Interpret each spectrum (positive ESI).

add_spectrum(SpectrumId="F1", PrecursorMz=429.3732, PrecursorCharge="1+", ms2=[(165.0915, 100, "C10H13O2+"), (59.0614, 50), (163.1120, 43, "C11H15O+"), (429.3723, 34, "C29H49O2+ (precursor)"), (327.0781, 31), (88.1125, 27), (53.9153, 18)])
Assignment: Tentative composition C29H49O2+. A better scan would help confirm this. Confidence 0.74. RT = 224 s Collision energy 30.

add_spectrum(SpectrumId="F2", PrecursorMz=876.8013, PrecursorCharge="1+", ms2=[(577.5192, 100), (603.5334, 58), (95.0863, 47, "C7H11+"), (81.0707, 40, "C6H9+"), (83.0864, 37, "C6H11+"), (69.0708, 29, "C5H9+"), (121.1015, 25, "C9H13+"), (109.1016, 25, "C8H13+"), (265.2533, 24, "C18H33O+"), (67.0551, 23, "C5H7+"), (71.0864, 23, "C5H11+"), (135.1170, 21, "C10H15+"), (97.1019, 16, "C7H13+"), (123.1172, 12, "C9H15+"), (85.1021, 12, "C6H13+"), (107.0861, 10, "C8H11+"), (111.1168, 9, "C8H15+"), (149.1320, 8), (399.8138, 6), (184.0740, 5)])
Assignment: The ion is C55H106NO6+. Confidence 1.00. RT = 224 s Collision energy 30.

add_spectrum(SpectrumId="F3", PrecursorMz=922.8801, PrecursorCharge="1+", ms2=[(649.6159, 100, "C42H81O4+"), (97.1015, 96, "C7H13+"), (95.0858, 95, "C7H11+"), (81.0706, 89, "C6H9+"), (71.0862, 74, "C5H11+"), (393.4105, 70, "C27H53O+"), (642.8029, 68)])
Assignment: Tentative composition C58H116NO6+. RT = 225 s Collision energy 30.

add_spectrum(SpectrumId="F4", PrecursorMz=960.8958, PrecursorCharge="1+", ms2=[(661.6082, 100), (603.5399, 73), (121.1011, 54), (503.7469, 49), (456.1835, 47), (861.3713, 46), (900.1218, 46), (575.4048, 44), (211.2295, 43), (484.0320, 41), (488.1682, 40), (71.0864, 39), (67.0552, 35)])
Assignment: The ion is C61H118NO6+. RT = 226 s Collision energy 30.

add_spectrum(SpectrumId="F5", PrecursorMz=338.3421, PrecursorCharge="1+", ms2=[(338.3425, 100, "C22H44NO+ (precursor)"), (57.0709, 57, "C4H9+"), (83.0862, 52, "C6H11+"), (97.1017, 41, "C7H13+"), (69.0708, 38, "C5H9+"), (95.0863, 37, "C7H11+"), (85.1021, 34, "C6H13+"), (111.1177, 30, "C8H15+"), (135.1168, 30, "C10H15+"), (149.1323, 30), (256.2643, 30, "C16H34NO+"), (100.0762, 29, "C5H10NO+"), (71.0864, 27, "C5H11+"), (101.0603, 24), (109.1015, 24, "C8H13+"), (330.9489, 21), (273.6986, 20), (303.3037, 20), (86.0609, 19, "C4H8NO+"), (70.0242, 16)])
Assignment: Probably FA 22:1 amide, C22H43NO, as [M+H]+. Confidence 0.85. RT = 228 s Collision energy 30.

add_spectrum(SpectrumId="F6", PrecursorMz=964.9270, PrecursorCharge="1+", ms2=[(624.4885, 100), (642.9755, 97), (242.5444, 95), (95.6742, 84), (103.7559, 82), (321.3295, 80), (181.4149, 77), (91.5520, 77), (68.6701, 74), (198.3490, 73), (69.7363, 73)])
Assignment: Tentative composition C61H122NO6+. Some main peaks are unassigned, so the spectrum may be mixed. RT = 229 s Collision energy 30.

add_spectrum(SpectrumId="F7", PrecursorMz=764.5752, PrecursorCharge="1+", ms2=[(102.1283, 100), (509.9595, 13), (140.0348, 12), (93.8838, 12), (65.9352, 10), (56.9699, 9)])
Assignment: No confident match or formula. RT = 231 s Collision energy 30.

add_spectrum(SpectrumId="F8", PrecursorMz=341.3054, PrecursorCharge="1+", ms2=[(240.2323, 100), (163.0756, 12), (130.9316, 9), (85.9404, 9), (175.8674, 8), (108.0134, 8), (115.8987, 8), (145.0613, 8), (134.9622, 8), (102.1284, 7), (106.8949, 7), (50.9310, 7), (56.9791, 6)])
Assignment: Tentative composition C21H41O3+. May be an in-source fragment. Some main peaks are unassigned, so the spectrum may be mixed. The spectrum may be mixed. RT = 233 s Collision energy 30.

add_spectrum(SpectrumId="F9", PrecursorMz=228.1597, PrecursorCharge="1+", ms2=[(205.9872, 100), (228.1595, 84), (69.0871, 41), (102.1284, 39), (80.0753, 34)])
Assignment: Tentative composition C12H22NO3+. The spectrum may be mixed. RT = 243 s Collision energy 30.

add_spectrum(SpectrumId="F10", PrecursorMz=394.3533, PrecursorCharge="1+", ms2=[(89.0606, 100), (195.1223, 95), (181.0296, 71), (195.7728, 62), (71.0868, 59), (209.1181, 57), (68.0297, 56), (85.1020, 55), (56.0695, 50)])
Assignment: The ion is C21H48NO5+. A better scan would help confirm this. RT = 259 s Collision energy 30.

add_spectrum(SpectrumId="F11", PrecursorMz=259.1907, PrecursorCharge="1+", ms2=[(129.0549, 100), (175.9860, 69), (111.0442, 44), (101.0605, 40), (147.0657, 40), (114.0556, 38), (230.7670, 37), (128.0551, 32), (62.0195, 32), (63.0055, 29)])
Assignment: The ion is C14H27O4+. A better scan would help confirm this. Some main peaks are unassigned, so the spectrum may be mixed. RT = 263 s Collision energy 30.

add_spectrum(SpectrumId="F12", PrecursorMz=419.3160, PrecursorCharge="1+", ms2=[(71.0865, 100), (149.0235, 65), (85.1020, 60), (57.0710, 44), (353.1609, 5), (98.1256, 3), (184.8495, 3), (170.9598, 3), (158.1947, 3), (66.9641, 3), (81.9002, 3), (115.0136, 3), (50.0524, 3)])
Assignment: Ranked ion formulas (unconfirmed): C26H43O4+, score 0.89. Top candidate: [M+H]+ of C26H42O4. Assuming C26H43O4+: peaks explained: 149.0235 C8H5O3+, 85.1020 C6H13+, 71.0865 C5H11+, 57.0710 C4H9+. RT = 278 s Collision energy 30.

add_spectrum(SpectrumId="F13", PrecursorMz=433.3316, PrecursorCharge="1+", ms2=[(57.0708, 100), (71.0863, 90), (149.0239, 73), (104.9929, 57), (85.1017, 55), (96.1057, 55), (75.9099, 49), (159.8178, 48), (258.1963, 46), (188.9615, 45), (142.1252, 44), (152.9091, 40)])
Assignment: The ion is C27H45O4+. RT = 281 s Collision energy 30.

add_spectrum(SpectrumId="F14", PrecursorMz=482.4056, PrecursorCharge="1+", ms2=[(89.0604, 100), (133.0858, 91), (71.0865, 37, "C5H11+"), (283.1737, 35), (57.0708, 34, "C4H9+"), (85.1018, 34, "C6H13+"), (378.4358, 31), (441.7576, 31), (138.0899, 29), (182.2241, 27), (68.0283, 24)])
Assignment: Ion C25H56NO7+, likely [M+NH4]+ of C25H52O7; structure open. A better scan would help confirm this. Confidence 0.92. RT = 285 s Collision energy 30.
Possible structures for C25H52O7 [M+NH4]+ (probability): CCCCCCCCCCCCCOCCOCCOCCOCCOCCOCCO: 30%; CCCCCCCCCCCC(C)OCCOCCOCCOCCOCCOCCO (in silico): 4%; CC(C)CCCCCCCCCCOCCOCCOCCOCCOCCOCCO: 3%; something else: 63%

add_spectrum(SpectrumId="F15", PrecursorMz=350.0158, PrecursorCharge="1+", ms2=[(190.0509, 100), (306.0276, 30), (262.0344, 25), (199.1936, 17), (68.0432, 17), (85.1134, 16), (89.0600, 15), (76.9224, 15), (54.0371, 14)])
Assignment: Mass differences fit CO2 to 306.0276. RT = 290 s Collision energy 30.

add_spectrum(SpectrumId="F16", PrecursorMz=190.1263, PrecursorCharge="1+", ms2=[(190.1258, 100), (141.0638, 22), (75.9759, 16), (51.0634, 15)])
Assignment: Tentative composition C9H20NOS+. RT = 293 s Collision energy 30.

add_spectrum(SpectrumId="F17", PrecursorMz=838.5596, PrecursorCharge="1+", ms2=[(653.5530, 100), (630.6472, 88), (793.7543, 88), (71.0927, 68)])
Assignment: Tentative composition C46H81NO10P+. Some main peaks are unassigned, so the spectrum may be mixed. RT = 295 s Collision energy 30.

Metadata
Source: Homo sapiens
MS platform: Thermo Q Exactive Orbitrap
Run details: material: whole blood; extract: methanol; clinical group: healthy control; method: reversed-phase C18, positive mode; chromatography: Reversed phase; Phenomenex Kinetex C18 (30 x 2.1mm,1.7um); sample source: Whole blood
Title: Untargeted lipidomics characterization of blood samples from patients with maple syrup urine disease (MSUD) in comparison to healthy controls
